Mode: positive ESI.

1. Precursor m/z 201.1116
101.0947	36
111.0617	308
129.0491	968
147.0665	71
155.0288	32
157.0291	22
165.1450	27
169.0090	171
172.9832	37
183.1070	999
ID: Tentative composition C10H17O4+. This scan alone may not settle the call. Some main peaks are unassigned, so the spectrum may be mixed. Eluted at 83 s.

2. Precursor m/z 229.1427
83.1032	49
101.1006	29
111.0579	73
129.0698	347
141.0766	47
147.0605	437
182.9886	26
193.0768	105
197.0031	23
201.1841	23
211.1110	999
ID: Composition C12H21O4+; not identified further. This scan alone may not settle the call. Some main peaks are unassigned, so the spectrum may be mixed. Eluted at 83 s.

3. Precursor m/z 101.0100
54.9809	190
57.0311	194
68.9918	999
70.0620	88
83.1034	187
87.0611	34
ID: Reads as inorganic or metal-containing ion. This scan alone may not settle the call. Confidence 0.78. Eluted at 98 s.

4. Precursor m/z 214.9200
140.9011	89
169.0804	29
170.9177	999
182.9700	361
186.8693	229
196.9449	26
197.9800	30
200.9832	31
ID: Reads as inorganic or metal-containing ion. This scan alone may not settle the call. Confidence 0.78. Eluted at 95 s.

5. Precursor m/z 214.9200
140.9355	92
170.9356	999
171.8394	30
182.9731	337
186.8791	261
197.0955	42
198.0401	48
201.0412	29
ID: Reads as inorganic or metal-containing ion. This scan alone may not settle the call. Confidence 0.78. Eluted at 96 s.

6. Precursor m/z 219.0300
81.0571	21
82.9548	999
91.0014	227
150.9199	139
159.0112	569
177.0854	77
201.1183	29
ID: Reads as inorganic or metal-containing ion. This scan alone may not settle the call. Confidence 0.78. Eluted at 107 s.

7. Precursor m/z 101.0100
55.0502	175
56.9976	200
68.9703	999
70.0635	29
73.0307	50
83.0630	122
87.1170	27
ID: Reads as inorganic or metal-containing ion. This scan alone may not settle the call. Confidence 0.78. Eluted at 94 s.

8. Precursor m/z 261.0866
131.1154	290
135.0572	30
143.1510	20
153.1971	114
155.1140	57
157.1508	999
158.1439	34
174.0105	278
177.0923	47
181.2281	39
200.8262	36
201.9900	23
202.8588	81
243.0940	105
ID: Tentative composition C8H18N2NaO4S+. This scan alone may not settle the call. Some main peaks are unassigned, so the spectrum may be mixed. Eluted at 106 s.

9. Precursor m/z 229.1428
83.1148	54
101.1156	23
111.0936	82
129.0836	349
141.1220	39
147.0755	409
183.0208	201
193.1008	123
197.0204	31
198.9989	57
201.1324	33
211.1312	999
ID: Tentative composition C12H21O4+. This scan alone may not settle the call. Some main peaks are unassigned, so the spectrum may be mixed. Eluted at 87 s.

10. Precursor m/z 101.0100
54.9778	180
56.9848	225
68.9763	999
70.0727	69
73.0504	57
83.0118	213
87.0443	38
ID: Reads as inorganic or metal-containing ion. Confidence 0.80. Eluted at 97 s.

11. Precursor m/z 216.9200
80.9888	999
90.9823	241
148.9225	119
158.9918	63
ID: Reads as inorganic or metal-containing ion. This scan alone may not settle the call. Confidence 0.78. Eluted at 105 s.

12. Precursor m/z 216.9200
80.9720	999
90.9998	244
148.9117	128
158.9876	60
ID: Reads as inorganic or metal-containing ion. Confidence 0.80. Eluted at 105 s.

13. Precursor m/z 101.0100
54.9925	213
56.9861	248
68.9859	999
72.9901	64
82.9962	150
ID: Reads as inorganic or metal-containing ion. This scan alone may not settle the call. Confidence 0.70. Eluted at 92 s.

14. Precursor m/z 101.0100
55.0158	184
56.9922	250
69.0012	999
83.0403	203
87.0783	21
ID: Reads as inorganic or metal-containing ion. This scan alone may not settle the call. Confidence 0.78. Eluted at 90 s.

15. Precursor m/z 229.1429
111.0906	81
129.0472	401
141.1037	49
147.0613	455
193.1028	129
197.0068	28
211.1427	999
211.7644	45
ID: Tentative composition C12H21O4+. This scan alone may not settle the call. Some main peaks are unassigned, so the spectrum may be mixed. Eluted at 85 s.

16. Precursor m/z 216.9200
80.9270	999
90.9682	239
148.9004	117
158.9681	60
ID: Reads as inorganic or metal-containing ion. This scan alone may not settle the call. Confidence 0.78. Eluted at 106 s.

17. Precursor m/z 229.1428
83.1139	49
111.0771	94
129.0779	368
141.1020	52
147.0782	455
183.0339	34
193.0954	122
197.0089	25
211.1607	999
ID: Composition C12H21O4+; not identified further. This scan alone may not settle the call. Some main peaks are unassigned, so the spectrum may be mixed. Eluted at 86 s.

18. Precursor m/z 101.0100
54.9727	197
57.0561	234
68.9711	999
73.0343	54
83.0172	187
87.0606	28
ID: Reads as inorganic or metal-containing ion. Confidence 0.80. Eluted at 91 s.

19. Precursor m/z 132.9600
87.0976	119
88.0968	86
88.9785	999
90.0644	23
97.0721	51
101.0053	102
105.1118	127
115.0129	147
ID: Reads as inorganic or metal-containing ion. This scan alone may not settle the call. Confidence 0.78. Eluted at 85 s.

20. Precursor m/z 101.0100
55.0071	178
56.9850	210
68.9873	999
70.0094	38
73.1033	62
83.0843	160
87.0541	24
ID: Reads as inorganic or metal-containing ion. This scan alone may not settle the call. Confidence 0.78. Eluted at 93 s.

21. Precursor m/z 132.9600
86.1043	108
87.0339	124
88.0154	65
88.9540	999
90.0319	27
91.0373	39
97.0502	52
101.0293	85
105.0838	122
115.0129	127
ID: Reads as inorganic or metal-containing ion. This scan alone may not settle the call. Confidence 0.78. Eluted at 84 s.

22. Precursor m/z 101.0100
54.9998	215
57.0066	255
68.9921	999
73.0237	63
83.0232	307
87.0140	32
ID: Reads as inorganic or metal-containing ion. This scan alone may not settle the call. Confidence 0.78. Eluted at 89 s.

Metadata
Sample origin: Homo sapiens
MS platform: LTQ Orbitrap Velos (Thermo Scientific)
Material: maternal plasma
Dataset: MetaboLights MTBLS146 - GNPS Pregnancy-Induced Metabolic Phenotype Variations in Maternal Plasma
Tags: Homo sapiens
